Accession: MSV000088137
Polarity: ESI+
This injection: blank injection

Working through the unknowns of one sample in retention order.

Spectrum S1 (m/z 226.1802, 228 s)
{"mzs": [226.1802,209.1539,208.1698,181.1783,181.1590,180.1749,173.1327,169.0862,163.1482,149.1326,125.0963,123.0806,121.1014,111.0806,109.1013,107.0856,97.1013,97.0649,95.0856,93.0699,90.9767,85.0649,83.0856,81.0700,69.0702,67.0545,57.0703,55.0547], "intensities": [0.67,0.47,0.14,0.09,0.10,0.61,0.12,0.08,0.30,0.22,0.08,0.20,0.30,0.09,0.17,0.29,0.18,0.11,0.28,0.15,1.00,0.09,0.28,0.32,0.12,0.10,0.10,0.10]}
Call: Losses from the precursor: NH3 to 209.1539, H2O to 208.1698, CH3NO to 181.1590, CH2O2 to 180.1749. Peaks explained: 209.1539 C13H21O2+, 180.1749 C12H22N+, 163.1482 C12H19+, 81.0700 C6H9+. Tentative composition C13H24NO2+. Estimated probability 0.88.

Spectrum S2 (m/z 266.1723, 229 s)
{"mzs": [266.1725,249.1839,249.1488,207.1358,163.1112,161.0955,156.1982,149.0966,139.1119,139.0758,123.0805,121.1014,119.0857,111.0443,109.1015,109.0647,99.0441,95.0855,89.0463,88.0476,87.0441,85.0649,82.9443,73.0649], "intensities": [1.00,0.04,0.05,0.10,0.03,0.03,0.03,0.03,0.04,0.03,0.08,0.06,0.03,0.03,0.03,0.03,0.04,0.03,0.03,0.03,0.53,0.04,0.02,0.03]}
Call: By mass alone: 139.1119 C9H15O+, 99.0441 C5H7O2+, 95.0855 C7H11+, 87.0441 C4H7O2+, 85.0649 C5H9O+. No formula scored well. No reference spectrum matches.

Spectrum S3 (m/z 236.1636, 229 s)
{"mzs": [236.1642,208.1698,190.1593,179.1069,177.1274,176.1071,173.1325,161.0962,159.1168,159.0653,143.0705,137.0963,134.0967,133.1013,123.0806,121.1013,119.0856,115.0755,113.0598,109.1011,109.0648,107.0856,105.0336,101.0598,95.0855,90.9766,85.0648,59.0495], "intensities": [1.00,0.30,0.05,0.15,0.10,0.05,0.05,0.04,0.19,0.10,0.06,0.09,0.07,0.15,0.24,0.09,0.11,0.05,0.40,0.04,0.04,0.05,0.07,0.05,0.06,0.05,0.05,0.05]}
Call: Losses from the precursor: CO to 208.1698, CH2O2 to 190.1593. Fragments: 208.1698 C13H22NO+, 159.1168 C12H15+, 123.0806 C8H11O+, 113.0598 C6H9O2+. Tentative composition C14H22NO2+. Estimated probability 0.79.

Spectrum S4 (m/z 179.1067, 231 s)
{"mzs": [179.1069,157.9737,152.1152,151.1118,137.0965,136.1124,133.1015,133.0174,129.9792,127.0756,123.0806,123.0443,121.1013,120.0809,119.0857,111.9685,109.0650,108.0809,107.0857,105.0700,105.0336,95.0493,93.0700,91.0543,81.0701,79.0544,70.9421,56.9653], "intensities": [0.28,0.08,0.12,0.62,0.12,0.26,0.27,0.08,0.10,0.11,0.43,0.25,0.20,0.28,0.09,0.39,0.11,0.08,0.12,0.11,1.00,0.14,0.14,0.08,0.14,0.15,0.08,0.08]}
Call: Losses from the precursor: CO to 151.1118, C2H2O to 137.0965, CH2O2 to 133.1015, C4H8 to 123.0443. By mass alone: 151.1118 C10H15O+, 133.1015 C10H13+, 123.0806 C8H11O+, 123.0443 C7H7O2+. Ranked ion formulas (unconfirmed): C11H15O2+ (75% of fragment height). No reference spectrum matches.

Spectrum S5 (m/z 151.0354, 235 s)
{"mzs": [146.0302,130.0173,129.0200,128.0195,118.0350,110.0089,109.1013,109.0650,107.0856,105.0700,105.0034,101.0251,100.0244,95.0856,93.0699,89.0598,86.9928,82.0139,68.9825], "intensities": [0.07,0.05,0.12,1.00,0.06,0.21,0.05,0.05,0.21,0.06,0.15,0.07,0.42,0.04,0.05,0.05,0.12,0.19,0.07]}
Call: Reads as magnesium adduct ion (MgC5H7N2O2+). Estimated probability 0.79.

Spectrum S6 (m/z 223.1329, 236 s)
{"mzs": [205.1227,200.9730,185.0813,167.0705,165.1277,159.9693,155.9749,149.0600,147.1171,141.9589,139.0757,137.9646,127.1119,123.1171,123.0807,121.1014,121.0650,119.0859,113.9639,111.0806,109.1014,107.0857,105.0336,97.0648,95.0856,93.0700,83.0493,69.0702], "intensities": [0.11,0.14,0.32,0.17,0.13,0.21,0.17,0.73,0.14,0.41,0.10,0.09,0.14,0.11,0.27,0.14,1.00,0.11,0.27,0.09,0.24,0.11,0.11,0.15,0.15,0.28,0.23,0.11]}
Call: Losses from the precursor: H2O to 205.1227, C4H8 to 167.0705. Assigned ions: 149.0600 C9H9O2+, 121.0650 C8H9O+, 93.0700 C7H9+. C13H19O3+; most likely C13H18O3 as [M+H]+. No structure assigned. Estimated probability 0.86.

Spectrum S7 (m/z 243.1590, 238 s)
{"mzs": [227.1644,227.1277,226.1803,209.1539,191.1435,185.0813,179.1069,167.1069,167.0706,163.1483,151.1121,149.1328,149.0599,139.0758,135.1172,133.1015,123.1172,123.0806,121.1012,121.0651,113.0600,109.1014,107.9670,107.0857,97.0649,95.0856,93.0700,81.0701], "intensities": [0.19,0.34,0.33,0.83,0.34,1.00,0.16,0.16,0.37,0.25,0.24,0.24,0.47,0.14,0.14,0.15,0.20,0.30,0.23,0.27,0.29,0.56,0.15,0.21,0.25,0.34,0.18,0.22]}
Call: Fragments: 185.0813 C9H13O4+, 109.1014 C8H13+, 95.0856 C7H11+. C13H23O4+; most likely C13H22O4 as [M+H]+. No structure assigned. Estimated probability 0.83.

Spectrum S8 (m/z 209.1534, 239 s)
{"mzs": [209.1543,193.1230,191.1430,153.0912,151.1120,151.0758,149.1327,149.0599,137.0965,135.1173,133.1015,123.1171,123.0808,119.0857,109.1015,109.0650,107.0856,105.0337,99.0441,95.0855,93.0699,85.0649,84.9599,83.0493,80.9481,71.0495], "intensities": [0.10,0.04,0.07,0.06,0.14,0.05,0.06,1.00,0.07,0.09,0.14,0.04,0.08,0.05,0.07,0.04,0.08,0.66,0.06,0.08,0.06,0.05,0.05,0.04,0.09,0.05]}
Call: Fragments: 151.1120 C10H15O+, 135.1173 C10H15+, 133.1015 C10H13+, 105.0337 C7H5O+. Tentative composition C13H21O2+. Some main peaks are unassigned, so the spectrum may be mixed.
